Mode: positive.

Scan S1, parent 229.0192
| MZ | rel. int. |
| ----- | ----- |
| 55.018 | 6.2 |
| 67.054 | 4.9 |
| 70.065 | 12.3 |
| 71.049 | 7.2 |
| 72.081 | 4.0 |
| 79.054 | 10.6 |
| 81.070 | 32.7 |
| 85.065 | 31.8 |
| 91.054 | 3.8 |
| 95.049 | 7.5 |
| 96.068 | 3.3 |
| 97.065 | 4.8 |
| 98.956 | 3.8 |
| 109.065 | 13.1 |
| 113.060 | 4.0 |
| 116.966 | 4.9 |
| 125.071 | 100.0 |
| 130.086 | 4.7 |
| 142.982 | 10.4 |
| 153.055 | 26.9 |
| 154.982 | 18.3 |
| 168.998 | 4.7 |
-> Unassigned. Retention 2.7 min.

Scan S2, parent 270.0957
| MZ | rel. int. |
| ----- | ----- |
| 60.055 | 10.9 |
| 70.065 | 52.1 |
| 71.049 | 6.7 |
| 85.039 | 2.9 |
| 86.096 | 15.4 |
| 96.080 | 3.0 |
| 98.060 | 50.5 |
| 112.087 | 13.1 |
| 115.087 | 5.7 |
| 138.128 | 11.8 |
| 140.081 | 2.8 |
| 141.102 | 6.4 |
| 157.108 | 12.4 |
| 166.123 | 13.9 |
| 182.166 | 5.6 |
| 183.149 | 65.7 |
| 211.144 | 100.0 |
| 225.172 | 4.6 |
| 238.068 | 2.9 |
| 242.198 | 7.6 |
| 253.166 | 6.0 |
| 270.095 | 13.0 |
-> Best ion formula, uncertain: C10H17NNaO6+. Another ion of the same compound would help confirm this. Retention 2.1 min.

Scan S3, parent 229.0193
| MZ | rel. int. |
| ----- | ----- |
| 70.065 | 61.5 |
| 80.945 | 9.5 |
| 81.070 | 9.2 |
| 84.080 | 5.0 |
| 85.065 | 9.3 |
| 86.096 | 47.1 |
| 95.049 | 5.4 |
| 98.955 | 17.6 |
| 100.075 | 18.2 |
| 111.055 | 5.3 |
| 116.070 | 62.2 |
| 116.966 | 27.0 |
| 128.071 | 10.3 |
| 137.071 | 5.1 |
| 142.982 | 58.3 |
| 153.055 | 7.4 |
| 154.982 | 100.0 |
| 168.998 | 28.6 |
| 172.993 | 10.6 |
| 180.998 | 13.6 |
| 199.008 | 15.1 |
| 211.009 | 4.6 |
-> Precursor loses CH2O to 199.008, C2H4O2 to 168.998. Retention 2.4 min.

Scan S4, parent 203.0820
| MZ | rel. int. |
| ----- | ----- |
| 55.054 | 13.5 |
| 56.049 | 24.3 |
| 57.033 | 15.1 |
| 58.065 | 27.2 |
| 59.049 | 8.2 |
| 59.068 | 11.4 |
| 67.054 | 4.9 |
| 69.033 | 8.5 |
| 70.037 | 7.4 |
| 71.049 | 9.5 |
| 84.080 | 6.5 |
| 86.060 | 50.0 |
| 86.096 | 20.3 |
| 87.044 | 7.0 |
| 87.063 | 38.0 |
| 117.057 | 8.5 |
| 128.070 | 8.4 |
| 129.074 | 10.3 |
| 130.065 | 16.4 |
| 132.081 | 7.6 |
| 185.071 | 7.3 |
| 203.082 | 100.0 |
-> Ion C11H11N2O2+, likely [M+H]+ of C11H10N2O2; structure open. Retention 2.0 min.

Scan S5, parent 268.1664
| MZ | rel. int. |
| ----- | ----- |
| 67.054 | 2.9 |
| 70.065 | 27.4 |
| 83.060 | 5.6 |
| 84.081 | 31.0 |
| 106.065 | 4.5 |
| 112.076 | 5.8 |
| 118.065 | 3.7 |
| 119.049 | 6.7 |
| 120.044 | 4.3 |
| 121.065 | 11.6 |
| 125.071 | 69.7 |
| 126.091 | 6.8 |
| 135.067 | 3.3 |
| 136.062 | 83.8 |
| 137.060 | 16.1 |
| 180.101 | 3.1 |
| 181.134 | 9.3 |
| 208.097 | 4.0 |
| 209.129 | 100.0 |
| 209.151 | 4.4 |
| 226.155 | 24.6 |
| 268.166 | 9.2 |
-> Best ion formula, uncertain: C13H22N3O3+. Class: Carboxylic acids and derivatives. Confidence 0.66. Retention 2.3 min.
Peaks: 70.065 C4H8N+; 83.060 C4H7N2+; 84.081 C5H10N+; 106.065 C7H8N+; 112.076 C6H10NO+; 119.049 C8H7O+; 120.044 C7H6NO+; 121.065 C8H9O+; 125.071 C6H9N2O+; 126.091 C7H12NO+; 137.060 C8H9O2+; 181.134 C10H17N2O+ (C3H5NO2 lost); 208.097 C11H14NO3+ (C2H8N2 lost); 209.129 C11H17N2O2+ (C2H5NO lost); 226.155 C11H20N3O2+ (C2H2O lost); 268.166 C13H22N3O3+ (precursor)

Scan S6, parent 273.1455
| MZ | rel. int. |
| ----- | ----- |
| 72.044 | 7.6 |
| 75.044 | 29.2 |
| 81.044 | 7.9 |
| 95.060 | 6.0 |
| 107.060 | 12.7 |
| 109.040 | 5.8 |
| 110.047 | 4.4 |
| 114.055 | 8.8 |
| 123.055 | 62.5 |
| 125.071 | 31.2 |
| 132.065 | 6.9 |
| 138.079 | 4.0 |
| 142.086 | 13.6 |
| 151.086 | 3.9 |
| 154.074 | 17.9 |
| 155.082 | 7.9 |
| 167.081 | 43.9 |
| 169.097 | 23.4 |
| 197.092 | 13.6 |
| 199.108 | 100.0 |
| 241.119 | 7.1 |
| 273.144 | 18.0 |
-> By mass alone: 169.097 C8H13N2O2+, 167.081 C8H11N2O2+, 155.082 C7H11N2O2+, 142.086 C7H12NO2+, 132.065 C5H10NO3+, 125.071 C6H9N2O+, 123.055 C6H7N2O+, 114.055 C5H8NO2+, 109.040 C5H5N2O+, 107.060 C6H7N2+, 95.060 C5H7N2+, 81.044 C4H5N2+, 75.044 C3H7O2+, 72.044 C3H6NO+. Ranked ion formulas (unconfirmed): C12H21N2O5+, score 0.31. Retention 2.3 min.

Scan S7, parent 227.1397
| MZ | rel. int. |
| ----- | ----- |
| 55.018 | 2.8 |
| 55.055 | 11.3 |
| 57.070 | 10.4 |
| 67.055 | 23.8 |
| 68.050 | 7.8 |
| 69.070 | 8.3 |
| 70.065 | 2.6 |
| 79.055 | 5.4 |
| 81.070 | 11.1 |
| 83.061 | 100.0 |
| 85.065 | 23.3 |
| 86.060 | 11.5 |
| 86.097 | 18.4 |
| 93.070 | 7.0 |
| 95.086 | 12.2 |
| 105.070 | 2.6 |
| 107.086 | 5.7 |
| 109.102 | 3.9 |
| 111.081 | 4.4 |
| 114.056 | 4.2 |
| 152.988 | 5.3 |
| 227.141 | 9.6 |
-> Ion C11H19N2O3+, likely [M+H]+ of C11H18N2O3; structure open. Confidence 0.81. Retention 2.1 min.
Peaks: 55.055 C4H7+; 57.070 C4H9+; 67.055 C5H7+; 68.050 C4H6N+; 69.070 C5H9+; 79.055 C6H7+; 81.070 C6H9+; 83.061 C4H7N2+; 86.060 C4H8NO+; 86.097 C5H12N+; 93.070 C7H9+; 95.086 C7H11+; 107.086 C8H11+; 111.081 C7H11O+; 114.056 C5H8NO2+; 227.141 C11H19N2O3+ (precursor)

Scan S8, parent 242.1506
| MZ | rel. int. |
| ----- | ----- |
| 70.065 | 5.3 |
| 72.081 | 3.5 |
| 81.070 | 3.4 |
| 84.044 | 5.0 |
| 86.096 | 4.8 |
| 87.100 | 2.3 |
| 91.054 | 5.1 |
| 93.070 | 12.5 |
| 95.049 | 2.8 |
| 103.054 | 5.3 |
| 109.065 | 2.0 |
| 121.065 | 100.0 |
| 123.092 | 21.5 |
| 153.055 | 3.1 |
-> Tentatively CC(C)CC1NC(=O)C(CCC(N)=O)NC1=O or a related isomer (C11H19N3O3, [M+H]+). Class: Carboxylic acids and derivatives. A better scan would help confirm this. Confidence 0.56. Retention 2.5 min.
Peaks: 70.065 C4H8N+; 84.044 C4H6NO+; 86.096 C5H12N+; 91.054 C7H7+; 93.070 C7H9+; 103.054 C8H7+; 121.065 C8H9O+; 123.092 C7H11N2+
Chance of each structure for C11H19N3O3 [M+H]+: 0.56 CC(C)CC1NC(=O)C(CCC(N)=O)NC1=O; 0.44 none of these

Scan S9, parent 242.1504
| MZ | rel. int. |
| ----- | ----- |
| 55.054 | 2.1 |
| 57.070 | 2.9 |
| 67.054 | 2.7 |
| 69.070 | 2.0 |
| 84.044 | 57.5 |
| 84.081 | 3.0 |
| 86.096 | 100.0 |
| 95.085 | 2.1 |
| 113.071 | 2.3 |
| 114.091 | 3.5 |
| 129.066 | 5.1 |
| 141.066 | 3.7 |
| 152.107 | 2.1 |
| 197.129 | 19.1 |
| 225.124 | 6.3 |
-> Tentatively CC(C)CC1NC(=O)C(CCC(N)=O)NC1=O or a related isomer (C11H19N3O3, [M+H]+). Class: Carboxylic acids and derivatives. Confidence 0.63. Retention 2.7 min.
Peaks: 84.044 C4H6NO+; 86.096 C5H12N+; 129.066 C5H9N2O2+; 197.129 C10H17N2O2+ (CH3NO lost); 225.124 C11H17N2O3+ (NH3 lost)
Chance of each structure for C11H19N3O3 [M+H]+: 0.63 CC(C)CC1NC(=O)C(CCC(N)=O)NC1=O; 0.37 none of these

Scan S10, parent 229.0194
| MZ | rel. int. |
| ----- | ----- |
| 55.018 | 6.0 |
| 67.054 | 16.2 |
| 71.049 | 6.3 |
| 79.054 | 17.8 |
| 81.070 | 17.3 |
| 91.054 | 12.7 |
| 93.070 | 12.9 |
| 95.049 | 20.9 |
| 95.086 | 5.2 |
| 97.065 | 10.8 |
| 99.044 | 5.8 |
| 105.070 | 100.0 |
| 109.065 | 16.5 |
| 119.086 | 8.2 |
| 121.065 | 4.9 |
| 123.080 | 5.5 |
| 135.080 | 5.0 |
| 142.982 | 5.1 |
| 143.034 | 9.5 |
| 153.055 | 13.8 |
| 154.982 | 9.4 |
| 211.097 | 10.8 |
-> Ranked ion formulas (unconfirmed): C9H10ClN2OS+, score 0.12. Retention 2.6 min.

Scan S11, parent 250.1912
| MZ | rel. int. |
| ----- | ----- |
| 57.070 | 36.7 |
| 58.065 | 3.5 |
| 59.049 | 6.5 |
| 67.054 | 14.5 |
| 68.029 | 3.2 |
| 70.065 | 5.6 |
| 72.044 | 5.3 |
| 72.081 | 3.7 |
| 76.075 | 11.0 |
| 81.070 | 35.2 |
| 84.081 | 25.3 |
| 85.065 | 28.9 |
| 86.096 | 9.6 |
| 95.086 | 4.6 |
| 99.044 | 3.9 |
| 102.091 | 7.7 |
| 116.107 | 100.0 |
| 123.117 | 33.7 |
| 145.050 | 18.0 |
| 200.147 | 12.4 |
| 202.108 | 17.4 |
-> By mass alone: 123.117 C9H15+, 116.107 C6H14NO+, 102.091 C5H12NO+, 86.096 C5H12N+, 85.065 C5H9O+, 84.081 C5H10N+, 81.070 C6H9+, 76.075 C3H10NO+, 72.044 C3H6NO+, 70.065 C4H8N+, 67.054 C5H7+, 59.049 C3H7O+, 57.070 C4H9+. Often a marker: 84.081 (lysine or pipecolate immonium); isomers are possible. Ranked ion formulas (unconfirmed): C14H24N3O+, score 0.15. Retention 2.5 min.

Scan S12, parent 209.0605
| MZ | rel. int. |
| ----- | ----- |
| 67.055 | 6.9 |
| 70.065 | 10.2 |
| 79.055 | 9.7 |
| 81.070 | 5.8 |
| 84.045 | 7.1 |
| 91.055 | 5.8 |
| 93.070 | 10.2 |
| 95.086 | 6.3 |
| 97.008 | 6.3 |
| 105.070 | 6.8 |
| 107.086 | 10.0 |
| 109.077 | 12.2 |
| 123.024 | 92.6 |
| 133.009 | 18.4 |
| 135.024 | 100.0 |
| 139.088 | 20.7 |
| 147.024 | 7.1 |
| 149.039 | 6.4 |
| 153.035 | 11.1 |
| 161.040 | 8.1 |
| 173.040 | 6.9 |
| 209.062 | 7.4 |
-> By mass alone: 84.045 C4H6NO+, 70.065 C4H8N+, 67.055 C5H7+. Retention 2.4 min.

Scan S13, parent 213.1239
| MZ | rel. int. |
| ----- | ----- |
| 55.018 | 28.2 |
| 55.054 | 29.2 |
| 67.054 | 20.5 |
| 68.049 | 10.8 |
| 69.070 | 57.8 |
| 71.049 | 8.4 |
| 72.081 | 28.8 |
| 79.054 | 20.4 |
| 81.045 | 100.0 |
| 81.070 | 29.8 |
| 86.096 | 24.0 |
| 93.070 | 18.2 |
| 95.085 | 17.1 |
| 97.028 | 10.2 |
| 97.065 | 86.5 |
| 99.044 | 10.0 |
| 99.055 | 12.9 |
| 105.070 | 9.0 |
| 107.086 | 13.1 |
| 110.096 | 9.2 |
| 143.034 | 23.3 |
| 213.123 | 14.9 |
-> Best ion formula, uncertain: C10H17N2O3+. Confidence 0.70. Retention 2.1 min.
Peaks: 55.018 C3H3O+; 55.054 C4H7+; 67.054 C5H7+; 68.049 C4H6N+; 69.070 C5H9+; 71.049 C4H7O+; 72.081 C4H10N+; 79.054 C6H7+; 81.045 C4H5N2+; 81.070 C6H9+; 86.096 C5H12N+; 93.070 C7H9+; 95.085 C7H11+; 97.028 C5H5O2+; 97.065 C6H9O+; 99.044 C5H7O2+; 99.055 C4H7N2O+; 105.070 C8H9+; 107.086 C8H11+; 110.096 C7H12N+; 213.123 C10H17N2O3+ (precursor)
Chance of each structure for C10H16N2O3 [M+H]+: 0.34 Butabarbital, CCC(C)C1(CC)C(=O)N=C(O)NC1=O; 0.04 1,3-Dimethylbarbital, CCC1(CC)C(=O)N(C)C(=O)N(C)C1=O; 0.04 5,5-diethyl-6-methoxy-3-methylpyrimidine-2,4-dione, CCC1(CC)C(=O)N(C)C(=O)N=C1OC; 0.58 none of these

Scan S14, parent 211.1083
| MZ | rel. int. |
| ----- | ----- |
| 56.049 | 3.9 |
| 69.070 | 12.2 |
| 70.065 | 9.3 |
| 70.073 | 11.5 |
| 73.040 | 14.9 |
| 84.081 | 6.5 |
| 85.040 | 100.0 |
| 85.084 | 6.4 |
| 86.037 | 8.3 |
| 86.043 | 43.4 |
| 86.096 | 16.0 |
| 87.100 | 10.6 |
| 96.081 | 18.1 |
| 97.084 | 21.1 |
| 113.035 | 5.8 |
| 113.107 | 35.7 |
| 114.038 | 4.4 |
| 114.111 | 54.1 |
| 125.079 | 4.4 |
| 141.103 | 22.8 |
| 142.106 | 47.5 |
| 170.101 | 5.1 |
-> Best ion formula, uncertain: C10H15N2O3+. Confidence 0.65. Retention 2.2 min.
Peaks: 69.070 C5H9+; 70.065 C4H8N+; 73.040 C2H5N2O+; 84.081 C5H10N+; 85.040 C3H5N2O+; 86.096 C5H12N+; 96.081 C6H10N+; 113.035 C4H5N2O2+ (C6H10O lost); 113.107 C6H13N2+ (C4H2O3 lost); 141.103 C7H13N2O+ (C3H2O2 lost)

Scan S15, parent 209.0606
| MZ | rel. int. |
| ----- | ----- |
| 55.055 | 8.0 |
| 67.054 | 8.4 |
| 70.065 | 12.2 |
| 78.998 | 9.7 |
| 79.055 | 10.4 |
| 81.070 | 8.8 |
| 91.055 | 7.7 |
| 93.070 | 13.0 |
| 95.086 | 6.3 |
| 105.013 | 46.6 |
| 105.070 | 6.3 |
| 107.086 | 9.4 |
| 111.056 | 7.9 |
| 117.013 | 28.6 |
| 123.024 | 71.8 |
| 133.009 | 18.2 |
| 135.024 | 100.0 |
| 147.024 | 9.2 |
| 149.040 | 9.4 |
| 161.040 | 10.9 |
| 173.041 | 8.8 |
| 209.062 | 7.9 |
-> By mass alone: 70.065 C4H8N+, 67.054 C5H7+, 55.055 C4H7+. Retention 2.1 min.

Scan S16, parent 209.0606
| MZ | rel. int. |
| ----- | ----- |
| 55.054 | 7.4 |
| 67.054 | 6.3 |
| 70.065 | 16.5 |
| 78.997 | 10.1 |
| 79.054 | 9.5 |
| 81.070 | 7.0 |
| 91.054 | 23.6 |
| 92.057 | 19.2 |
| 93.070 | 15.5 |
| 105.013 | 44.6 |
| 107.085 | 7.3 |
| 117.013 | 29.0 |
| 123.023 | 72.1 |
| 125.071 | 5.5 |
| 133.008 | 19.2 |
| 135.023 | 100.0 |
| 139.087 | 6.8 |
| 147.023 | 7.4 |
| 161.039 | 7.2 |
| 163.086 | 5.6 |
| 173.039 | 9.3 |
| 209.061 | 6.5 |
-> By mass alone: 70.065 C4H8N+, 67.054 C5H7+, 55.054 C4H7+. Often a marker: 70.065 (proline immonium); isomers are possible. Retention 2.3 min.

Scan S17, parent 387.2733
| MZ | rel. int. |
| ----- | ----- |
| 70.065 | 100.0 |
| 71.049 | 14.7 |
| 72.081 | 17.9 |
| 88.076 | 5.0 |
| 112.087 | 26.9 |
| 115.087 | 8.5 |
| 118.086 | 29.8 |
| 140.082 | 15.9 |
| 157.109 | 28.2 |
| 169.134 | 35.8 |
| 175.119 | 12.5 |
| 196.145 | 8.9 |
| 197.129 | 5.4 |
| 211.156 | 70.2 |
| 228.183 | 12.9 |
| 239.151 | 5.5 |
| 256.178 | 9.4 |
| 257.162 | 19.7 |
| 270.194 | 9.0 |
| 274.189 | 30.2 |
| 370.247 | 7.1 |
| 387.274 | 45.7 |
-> Ion C17H35N6O4+, likely [M+H]+ of C17H34N6O4; structure open. Class: Polypeptides. Confidence 0.96. Retention 2.2 min.
Peaks: 70.065 C4H8N+; 71.049 C4H7O+; 72.081 C4H10N+; 88.076 C4H10NO+; 112.087 C5H10N3+; 115.087 C5H11N2O+; 118.086 C5H12NO2+; 140.082 C6H10N3O+; 157.109 C6H13N4O+; 169.134 C9H17N2O+; 175.119 C6H15N4O2+; 196.145 C10H18N3O+; 197.129 C10H17N2O2+; 211.156 C10H19N4O+; 239.151 C11H19N4O2+; 387.274 C17H35N6O4+ (precursor)
Chance of each structure for C17H34N6O4 [M+H]+: 0.17 Arg-Val-Ile, CCC(C)C(NC(=O)C(NC(=O)C(N)CCCN=C(N)N)C(C)C)C(=O)O; 0.09 Arg-Val-Leu, CC(C)CC(NC(=O)C(NC(=O)C(N)CCCN=C(N)N)C(C)C)C(=O)O; 0.74 none of these

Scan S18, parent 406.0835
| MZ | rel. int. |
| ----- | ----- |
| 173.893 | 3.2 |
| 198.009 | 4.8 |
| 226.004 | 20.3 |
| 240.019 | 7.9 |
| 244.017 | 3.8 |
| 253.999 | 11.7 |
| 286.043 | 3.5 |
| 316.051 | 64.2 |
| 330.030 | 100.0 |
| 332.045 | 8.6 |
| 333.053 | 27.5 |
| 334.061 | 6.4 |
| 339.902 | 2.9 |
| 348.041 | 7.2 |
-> Ranked ion formulas (unconfirmed): C19H17N3NaO4S+, score 0.19. Retention 2.6 min.

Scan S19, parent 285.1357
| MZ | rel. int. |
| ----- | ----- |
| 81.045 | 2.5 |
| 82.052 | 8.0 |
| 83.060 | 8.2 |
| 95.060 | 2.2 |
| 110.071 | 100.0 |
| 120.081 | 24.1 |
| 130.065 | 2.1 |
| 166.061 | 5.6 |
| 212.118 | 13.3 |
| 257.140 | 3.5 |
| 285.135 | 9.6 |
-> [M+H]+ of C15H16N4O2; probably CYCLO(-HIS-PHE), O=C1NC(Cc2cnc[nH]2)C(=O)NC1Cc1ccccc1 or a near isomer. Class: Carboxylic acids and derivatives. Confidence 0.71. Retention 2.2 min.
Peaks: 83.060 C4H7N2+; 110.071 C5H8N3+; 120.081 C8H10N+; 166.061 C7H8N3O2+; 212.118 C13H14N3+ (C2H3NO2 lost); 285.135 C15H17N4O2+ (precursor)
Chance of each structure: 0.71 CYCLO(-HIS-PHE), O=C1NC(Cc2cnc[nH]2)C(=O)NC1Cc1ccccc1 as [M+H]+; 0.09 Phe-his, NC(Cc1ccccc1)C(=O)NC(Cc1cnc[nH]1)C(=O)O as [M+H-H2O]+; 0.20 none of these

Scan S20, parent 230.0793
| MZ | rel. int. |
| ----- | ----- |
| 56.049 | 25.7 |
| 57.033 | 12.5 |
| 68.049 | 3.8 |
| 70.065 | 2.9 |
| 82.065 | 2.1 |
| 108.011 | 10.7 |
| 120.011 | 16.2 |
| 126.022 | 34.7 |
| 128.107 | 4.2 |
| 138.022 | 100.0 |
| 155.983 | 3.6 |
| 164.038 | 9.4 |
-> By mass alone: 57.033 C3H5O+, 56.049 C3H6N+. Retention 2.8 min.

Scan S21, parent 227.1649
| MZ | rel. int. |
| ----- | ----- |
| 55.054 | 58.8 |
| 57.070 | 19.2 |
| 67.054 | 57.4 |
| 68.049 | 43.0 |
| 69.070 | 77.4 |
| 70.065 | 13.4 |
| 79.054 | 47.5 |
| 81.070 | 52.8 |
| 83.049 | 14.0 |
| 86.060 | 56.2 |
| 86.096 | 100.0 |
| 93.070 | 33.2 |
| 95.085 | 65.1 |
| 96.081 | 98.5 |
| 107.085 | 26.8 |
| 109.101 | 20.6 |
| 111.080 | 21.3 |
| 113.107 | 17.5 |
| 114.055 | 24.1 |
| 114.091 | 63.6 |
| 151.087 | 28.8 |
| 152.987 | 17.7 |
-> By mass alone: 111.080 C7H11O+, 109.101 C8H13+, 107.085 C8H11+, 95.085 C7H11+, 93.070 C7H9+, 83.049 C5H7O+, 81.070 C6H9+, 79.054 C6H7+, 69.070 C5H9+, 67.054 C5H7+, 57.070 C4H9+, 55.054 C4H7+. Retention 2.3 min.

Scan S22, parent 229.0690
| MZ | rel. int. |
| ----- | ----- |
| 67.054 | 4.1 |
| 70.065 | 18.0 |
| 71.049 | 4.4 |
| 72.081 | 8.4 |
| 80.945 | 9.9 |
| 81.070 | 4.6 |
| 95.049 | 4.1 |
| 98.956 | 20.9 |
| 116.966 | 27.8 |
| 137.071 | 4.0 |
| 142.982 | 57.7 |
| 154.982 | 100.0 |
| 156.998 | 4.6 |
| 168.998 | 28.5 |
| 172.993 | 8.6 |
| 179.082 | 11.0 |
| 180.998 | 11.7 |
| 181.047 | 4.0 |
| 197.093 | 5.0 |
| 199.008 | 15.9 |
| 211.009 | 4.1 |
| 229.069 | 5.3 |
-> By mass alone: 70.065 C4H8N+. Often a marker: 70.065 (proline immonium); isomers are possible. Retention 2.1 min.

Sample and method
Species: Streptomyces coelicolor
Instrument: Orbitrap ID-X
Study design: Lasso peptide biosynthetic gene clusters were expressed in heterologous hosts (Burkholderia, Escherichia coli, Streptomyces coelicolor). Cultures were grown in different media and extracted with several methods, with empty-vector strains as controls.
Method: Orbitrap ID-X LC-MS/MS
Extract: butanol
Study: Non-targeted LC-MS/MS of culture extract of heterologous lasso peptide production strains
